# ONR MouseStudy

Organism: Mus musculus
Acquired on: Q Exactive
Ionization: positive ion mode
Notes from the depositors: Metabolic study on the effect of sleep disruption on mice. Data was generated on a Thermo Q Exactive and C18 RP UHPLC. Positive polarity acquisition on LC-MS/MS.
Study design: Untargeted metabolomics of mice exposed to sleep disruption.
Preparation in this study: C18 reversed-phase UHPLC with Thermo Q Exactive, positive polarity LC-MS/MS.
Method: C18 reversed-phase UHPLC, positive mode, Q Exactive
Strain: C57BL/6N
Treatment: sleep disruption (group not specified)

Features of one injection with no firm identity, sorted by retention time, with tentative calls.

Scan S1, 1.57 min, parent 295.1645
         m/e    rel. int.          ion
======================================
      70.065          100     C4H8N+
      84.081           21    C5H10N+
     107.049           21     C7H7O+
     112.076           52   C6H10NO+
     129.102           18  C6H13N2O+
     136.006           20
     182.012           73
     206.118           41 C12H16NO2+ (C3H7NO2 lost)
     277.154           42 C15H21N2O3+ (H2O lost)
     295.165           32 C15H23N2O4+ precursor
Annotation: Tentative composition C15H23N2O4+. Estimated probability 0.58.
Structure candidates for C15H22N2O4 [M+H]+, most likely first: 2-(6-aminohexanoylamino)-3-(4-hydroxyphenyl)propanoic acid, NCCCCCC(=O)NC(Cc1ccc(O)cc1)C(=O)O: 0.11; NCCCCC(NC(=O)CCc1ccc(O)cc1)C(=O)O (in silico): 0.07; other: 0.82

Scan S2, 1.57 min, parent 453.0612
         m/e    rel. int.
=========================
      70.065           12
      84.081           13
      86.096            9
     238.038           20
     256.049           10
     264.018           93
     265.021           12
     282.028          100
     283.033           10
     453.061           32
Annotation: Fragments with one fitting formula: 86.096 C5H12N+, 84.081 C5H10N+, 70.065 C4H8N+.

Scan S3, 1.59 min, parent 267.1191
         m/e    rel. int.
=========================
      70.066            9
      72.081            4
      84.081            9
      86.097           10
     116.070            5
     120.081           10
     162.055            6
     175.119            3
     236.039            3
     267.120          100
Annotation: Fragments with one fitting formula: 116.070 C5H10NO2+, 72.081 C4H10N+, 70.066 C4H8N+.

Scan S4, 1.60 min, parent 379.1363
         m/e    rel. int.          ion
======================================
      70.065           24     C4H8N+
      72.081           16    C4H10N+
      84.081           18    C5H10N+
      86.097           13    C5H12N+
     204.088           15
     216.088          100
     217.092           13
     246.099           18
     286.093           49 C13H12N5O3+ (C2H7NO3 lost)
     379.137           39 C15H19N6O6+ precursor
Annotation: C15H19N6O6+; most likely C15H18N6O6 as [M+H]+. No structure assigned. Estimated probability 0.87.
Structure candidates for C15H18N6O6 [M+H]+, most likely first: COC(=O)NC(C(=O)O)C(O)Cc1c(C)nc2n(C)c3nc[nH]c3c(=O)n12 (in silico): 0.22; other: 0.78

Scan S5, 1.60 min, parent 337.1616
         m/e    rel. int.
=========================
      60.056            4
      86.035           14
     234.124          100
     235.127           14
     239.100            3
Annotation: Tentative composition C16H26NaO6+. This spectrum alone may not be enough to confirm it. Estimated probability 0.56.

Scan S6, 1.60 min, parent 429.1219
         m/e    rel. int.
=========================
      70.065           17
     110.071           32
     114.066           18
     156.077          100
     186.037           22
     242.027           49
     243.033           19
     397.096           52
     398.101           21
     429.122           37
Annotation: Ranked ion formulas (unconfirmed): C20H21N4O5S+ (94% of fragment height). Mass differences fit CH4O to 397.096. Fragments with one fitting formula: 70.065 C4H8N+.

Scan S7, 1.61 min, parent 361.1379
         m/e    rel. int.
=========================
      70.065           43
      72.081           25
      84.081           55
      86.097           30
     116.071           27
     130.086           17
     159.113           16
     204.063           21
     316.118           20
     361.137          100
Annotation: Ranked ion formulas (unconfirmed): C18H21N2O6+ (96% of fragment height). Mass differences fit CH3NO to 316.118. Fragments with one fitting formula: 116.071 C5H10NO2+, 86.097 C5H12N+, 84.081 C5H10N+, 72.081 C4H10N+, 70.065 C4H8N+.

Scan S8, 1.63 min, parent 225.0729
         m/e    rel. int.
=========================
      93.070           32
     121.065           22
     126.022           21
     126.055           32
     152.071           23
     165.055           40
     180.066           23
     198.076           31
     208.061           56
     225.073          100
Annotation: Fragments with one fitting formula: 93.070 C7H9+.

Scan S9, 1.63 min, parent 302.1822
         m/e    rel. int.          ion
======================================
      70.065            8     C4H8N+
      84.081           14    C5H10N+
      86.097           18    C5H12N+
     100.051          100   C3H6N3O+
     132.102            6  C6H14NO2+
     144.102           13  C7H14NO2+
     154.061           11  C6H8N3O2+
     167.034            6
     203.139            6 C9H19N2O3+ (C3H5N3O lost)
     302.181           12 C12H24N5O4+ precursor
Annotation: Tentative composition C12H24N5O4+. Estimated probability 0.50.

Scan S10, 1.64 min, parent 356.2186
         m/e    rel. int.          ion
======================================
      70.065            4     C4H8N+
      84.081            6    C5H10N+
      86.097            5    C5H12N+
      95.061            6    C5H7N2+
     110.071           45    C5H8N3+
     112.087            4   C5H10N3+
     156.077           22 C6H10N3O2+
     310.212           23 C16H28N3O3+ (CH2O2 lost)
     311.218            4
     356.218          100 C17H30N3O5+ precursor
Annotation: C17H30N3O5+; most likely C17H29N3O5 as [M+H]+. No structure assigned. Likely class: Carboxylic acids and derivatives. Estimated probability 0.85.

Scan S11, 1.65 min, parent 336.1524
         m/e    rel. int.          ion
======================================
      84.081            5    C5H10N+
      86.035           12
     107.049            5     C7H7O+
     114.091            6   C6H12NO+
     206.118           49 C12H16NO2+
     207.121            7
     234.124          100 C12H16N3O2+
     239.100           19 C9H16N2NaO4+ (C5H7NO lost)
     319.201            9
     336.152           51 C14H23N3NaO5+ precursor
Annotation: C14H23N3NaO5+; most likely C14H23N3O5 as [M+Na]+. No structure assigned. Another ion of the same compound would help confirm this. Estimated probability 0.78.

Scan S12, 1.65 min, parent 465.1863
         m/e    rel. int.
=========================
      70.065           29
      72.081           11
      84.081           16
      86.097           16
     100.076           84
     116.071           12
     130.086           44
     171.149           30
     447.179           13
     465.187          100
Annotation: Ranked ion formulas (unconfirmed): C22H29N2O9+ (96% of fragment height). Fragments with one fitting formula: 116.071 C5H10NO2+, 86.097 C5H12N+, 84.081 C5H10N+, 72.081 C4H10N+, 70.065 C4H8N+.

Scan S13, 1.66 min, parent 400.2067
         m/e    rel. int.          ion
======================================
      70.065           81     C4H8N+
      72.081           34    C4H10N+
      84.081           66    C5H10N+
      86.096           44    C5H12N+
     110.071           63    C5H8N3+
     116.071           41  C5H10NO2+
     156.077           40 C6H10N3O2+
     229.154           42 C11H21N2O3+
     354.202           44 C17H28N3O5+ (CH2O2 lost)
     400.208          100 C18H30N3O7+ precursor
Annotation: Tentative composition C18H30N3O7+. Another ion of the same compound would help confirm this. Estimated probability 0.84.

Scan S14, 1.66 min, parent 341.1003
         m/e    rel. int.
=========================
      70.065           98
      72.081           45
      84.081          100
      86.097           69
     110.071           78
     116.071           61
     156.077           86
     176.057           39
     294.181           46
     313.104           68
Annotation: Fragments with one fitting formula: 116.071 C5H10NO2+, 86.097 C5H12N+, 84.081 C5H10N+, 72.081 C4H10N+, 70.065 C4H8N+.

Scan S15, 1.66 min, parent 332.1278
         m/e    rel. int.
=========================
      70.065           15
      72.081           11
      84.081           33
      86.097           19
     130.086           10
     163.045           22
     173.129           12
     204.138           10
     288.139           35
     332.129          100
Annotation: Ranked ion formulas (unconfirmed): C13H22N3O5S+ (87% of fragment height). Mass differences fit CO2 to 288.139. Fragments with one fitting formula: 86.097 C5H12N+, 84.081 C5H10N+, 72.081 C4H10N+, 70.065 C4H8N+.

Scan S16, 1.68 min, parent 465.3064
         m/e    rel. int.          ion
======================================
      70.066           22     C4H8N+
      72.081           13    C4H10N+
      84.081           16    C5H10N+
     100.076          100   C5H10NO+
     116.071           15  C5H10NO2+
     129.102           12  C6H13N2O+
     130.086           41  C6H12NO2+
     171.149           34  C9H19N2O+
     201.160           14 C10H21N2O2+
     465.308           83 C24H41N4O5+ precursor
Annotation: C24H41N4O5+; most likely C24H40N4O5 as [M+H]+. No structure assigned. Estimated probability 0.75.
Structure candidates for C24H40N4O5 [M+H]+, most likely first: CC(=O)NCCCNCCCCN(CCCNC(=O)C(C)O)C(=O)CCc1ccc(O)cc1 (in silico): 0.11; other: 0.89

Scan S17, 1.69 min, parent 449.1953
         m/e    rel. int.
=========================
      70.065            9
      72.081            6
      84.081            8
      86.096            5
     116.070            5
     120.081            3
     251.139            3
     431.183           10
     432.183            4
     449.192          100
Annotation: Ranked ion formulas (unconfirmed): C22H30ClN4O4+ (94% of fragment height). Mass differences fit H2O to 431.183. Fragments with one fitting formula: 120.081 C8H10N+, 116.070 C5H10NO2+, 86.096 C5H12N+, 84.081 C5H10N+, 72.081 C4H10N+, 70.065 C4H8N+.

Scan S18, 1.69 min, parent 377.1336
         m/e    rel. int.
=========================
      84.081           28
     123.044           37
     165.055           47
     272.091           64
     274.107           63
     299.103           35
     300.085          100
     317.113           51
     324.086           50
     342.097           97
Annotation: Ranked ion formulas (unconfirmed): C18H21N2O7+ (92% of fragment height). If right, neutral C18H20N2O7, [M+H]+. Under C18H21N2O7+: peaks explained: 342.097 C18H16NO6+, 324.086 C18H14NO5+, 317.113 C16H17N2O5+, 300.085 C16H14NO5+, 299.103 C16H15N2O4+, 274.107 C15H16NO4+, 272.091 C15H14NO4+, 165.055 C9H9O3+, 123.044 C7H7O2+, 84.081 C5H10N+. Mass differences fit H2O + NH3 to 342.097, C2H4O2 to 317.113.

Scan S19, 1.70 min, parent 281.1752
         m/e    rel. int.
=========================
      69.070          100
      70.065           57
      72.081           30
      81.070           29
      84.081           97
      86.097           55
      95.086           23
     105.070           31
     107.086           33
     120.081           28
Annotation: Ranked ion formulas (unconfirmed): C17H21N4+ (72% of fragment height). Fragments with one fitting formula: 120.081 C8H10N+, 107.086 C8H11+, 105.070 C8H9+, 95.086 C7H11+, 86.097 C5H12N+, 84.081 C5H10N+, 81.070 C6H9+, 72.081 C4H10N+, 70.065 C4H8N+, 69.070 C5H9+.

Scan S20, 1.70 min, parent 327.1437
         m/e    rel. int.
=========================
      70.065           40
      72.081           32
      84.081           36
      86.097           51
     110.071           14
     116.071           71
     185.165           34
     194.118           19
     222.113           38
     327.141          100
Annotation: Fragments with one fitting formula: 116.071 C5H10NO2+, 86.097 C5H12N+, 84.081 C5H10N+, 72.081 C4H10N+, 70.065 C4H8N+.

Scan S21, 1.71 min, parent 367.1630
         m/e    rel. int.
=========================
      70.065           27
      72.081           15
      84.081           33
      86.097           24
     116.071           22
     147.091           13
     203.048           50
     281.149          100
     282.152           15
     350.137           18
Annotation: Ranked ion formulas (unconfirmed): C17H19N8O2+ (89% of fragment height). Mass differences fit NH3 to 350.137. Fragments with one fitting formula: 147.091 C9H11N2+, 116.071 C5H10NO2+, 86.097 C5H12N+, 84.081 C5H10N+, 72.081 C4H10N+, 70.065 C4H8N+.

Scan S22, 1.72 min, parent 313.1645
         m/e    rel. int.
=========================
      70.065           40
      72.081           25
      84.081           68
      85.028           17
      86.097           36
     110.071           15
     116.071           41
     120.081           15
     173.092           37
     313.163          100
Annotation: Fragments with one fitting formula: 120.081 C8H10N+, 116.071 C5H10NO2+, 86.097 C5H12N+, 85.028 C4H5O2+, 84.081 C5H10N+, 72.081 C4H10N+, 70.065 C4H8N+.

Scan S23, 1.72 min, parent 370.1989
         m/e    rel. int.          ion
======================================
      70.065           29     C4H8N+
      72.081           14    C4H10N+
      84.081           29    C5H10N+
      86.097           28    C5H12N+
     110.071           29    C5H8N3+
     116.071           17  C5H10NO2+
     164.071           21  C9H10NO2+
     182.081           22  C9H12NO3+
     324.191           59 C16H26N3O4+ (CH2O2 lost)
     370.197          100 C17H28N3O6+ precursor
Annotation: C17H28N3O6+; most likely C17H27N3O6 as [M+H]+. No structure assigned. Likely class: Carboxylic acids and derivatives. A better scan would help confirm this. Estimated probability 0.80.
Structure candidates for C17H27N3O6 [M+H]+, most likely first: O=C(O)CCCCCCCCC(O)C(=O)NC(Cc1cnc[nH]1)C(=O)O (in silico): 0.06; O=C(O)CCCCCCCC(O)CC(=O)NC(Cc1cnc[nH]1)C(=O)O (in silico): 0.04; other: 0.90

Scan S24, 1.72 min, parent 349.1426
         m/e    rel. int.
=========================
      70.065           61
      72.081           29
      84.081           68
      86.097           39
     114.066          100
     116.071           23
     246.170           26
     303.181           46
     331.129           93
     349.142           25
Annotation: Fragments with one fitting formula: 116.071 C5H10NO2+, 86.097 C5H12N+, 84.081 C5H10N+, 72.081 C4H10N+, 70.065 C4H8N+.

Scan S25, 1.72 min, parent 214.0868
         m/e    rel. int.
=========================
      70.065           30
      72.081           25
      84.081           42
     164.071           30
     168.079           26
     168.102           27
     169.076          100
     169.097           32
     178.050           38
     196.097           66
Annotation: Tentative composition C13H12NO2+. Another ion of the same compound would help confirm this.

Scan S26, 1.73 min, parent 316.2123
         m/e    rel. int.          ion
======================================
      62.061            6    C2H8NO+
      81.070            6      C6H9+
      84.081            6    C5H10N+
      85.029            9    C4H5O2+
      86.097            7    C5H12N+
     102.091          100   C5H12NO+
     103.095            6
     123.117           22     C9H15+
     211.097            4
     316.211           40 C16H30NO5+ precursor
Annotation: C16H30NO5+; most likely C16H29NO5 as [M+H]+. No structure assigned. Estimated probability 0.83.
Structure candidates for C16H29NO5 [M+H]+, most likely first: CC1(C)CC(OC(=O)CCCC(=O)O)CC(C)(C)N1CCO (in silico): 0.05; COC(=O)CCC(=O)OCCN1C(C)(C)CC(O)CC1(C)C: 0.03; COC(=O)CCC(=O)OC1CC(C)(C)N(CCO)C(C)(C)C1 (in silico): 0.03; other: 0.89

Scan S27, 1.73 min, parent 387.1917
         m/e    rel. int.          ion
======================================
      60.081           86    C3H10N+
      70.065           66     C4H8N+
      72.081           46    C4H10N+
      84.081           91    C5H10N+
      86.097           68    C5H12N+
     107.049           57     C7H7O+
     114.066           77
     116.070           40  C5H10NO2+
     162.055           89   C9H8NO2+
     387.194          100 C21H27N2O5+ precursor
Annotation: C21H27N2O5+; most likely C21H27N2O5 as [M]+. No structure assigned. Estimated probability 0.89.
Structure candidates for C21H27N2O5 [M]+, most likely first: C[N+](C)(C)C(Cc1ccc(O)cc1)C(=O)NC(Cc1ccc(O)cc1)C(=O)O (in silico): 0.22; other: 0.78

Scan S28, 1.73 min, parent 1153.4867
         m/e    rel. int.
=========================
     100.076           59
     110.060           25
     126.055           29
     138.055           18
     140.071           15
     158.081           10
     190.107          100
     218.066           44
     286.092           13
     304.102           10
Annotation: Unassigned.

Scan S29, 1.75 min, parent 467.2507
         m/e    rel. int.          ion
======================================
      70.065            4     C4H8N+
      84.081            7    C5H10N+
      86.097            5    C5H12N+
     191.118            6 C11H15N2O+
     201.123            5 C9H17N2O3+
     318.217            8 C18H28N3O2+
     362.208           17 C19H28N3O4+
     423.260            4 C21H35N4O5+ (CO2 lost)
     425.240            5 C20H33N4O6+ (C2H2O lost)
     467.250          100 C22H35N4O7+ precursor
Annotation: C22H35N4O7+; most likely C22H34N4O7 as [M+H]+. No structure assigned. Likely class: Carboxylic acids and derivatives. Estimated probability 0.86.
Structure candidates for C22H34N4O7 [M+H]+, most likely first: CC(=O)NC(CCCCN=c1ccn(CCCCC(NC(C)=O)C(=O)O)c(C)c1O)C(=O)O: 0.13; other: 0.87

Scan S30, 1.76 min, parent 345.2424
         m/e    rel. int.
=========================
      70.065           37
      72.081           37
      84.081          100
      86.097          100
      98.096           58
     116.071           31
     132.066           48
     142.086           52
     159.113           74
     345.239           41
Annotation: Fragments with one fitting formula: 132.066 C5H10NO3+, 116.071 C5H10NO2+, 98.096 C6H12N+, 86.097 C5H12N+, 84.081 C5H10N+, 72.081 C4H10N+, 70.065 C4H8N+.

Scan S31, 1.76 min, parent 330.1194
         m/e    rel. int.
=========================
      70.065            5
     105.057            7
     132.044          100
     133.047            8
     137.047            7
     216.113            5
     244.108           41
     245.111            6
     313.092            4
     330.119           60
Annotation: Ranked ion formulas (unconfirmed): C11H22N3NaO5P+ (94% of fragment height).

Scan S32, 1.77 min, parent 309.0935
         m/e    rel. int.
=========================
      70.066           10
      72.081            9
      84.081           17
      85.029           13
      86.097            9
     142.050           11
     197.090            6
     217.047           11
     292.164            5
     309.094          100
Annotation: Fragments with one fitting formula: 142.050 C6H8NO3+, 86.097 C5H12N+, 85.029 C4H5O2+, 84.081 C5H10N+, 72.081 C4H10N+, 70.066 C4H8N+.

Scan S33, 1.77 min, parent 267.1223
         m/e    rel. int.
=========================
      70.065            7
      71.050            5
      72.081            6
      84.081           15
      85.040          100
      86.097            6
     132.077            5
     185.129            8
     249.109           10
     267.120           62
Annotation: Fragments with one fitting formula: 86.097 C5H12N+, 85.040 C3H5N2O+, 84.081 C5H10N+, 72.081 C4H10N+, 71.050 C4H7O+, 70.065 C4H8N+.

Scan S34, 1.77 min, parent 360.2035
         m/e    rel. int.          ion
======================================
      70.065           59     C4H8N+
      72.081           47    C4H10N+
      84.081           56    C5H10N+
      85.028           61    C4H5O2+
      86.096          100    C5H12N+
     116.071           39  C5H10NO2+
     121.065           20     C8H9O+
     135.080           25    C9H11O+
     163.075           30  C10H11O2+
     360.201           88 C17H30NO7+ precursor
Annotation: Tentative composition C17H30NO7+. This spectrum alone may not be enough to confirm it. Estimated probability 0.55.
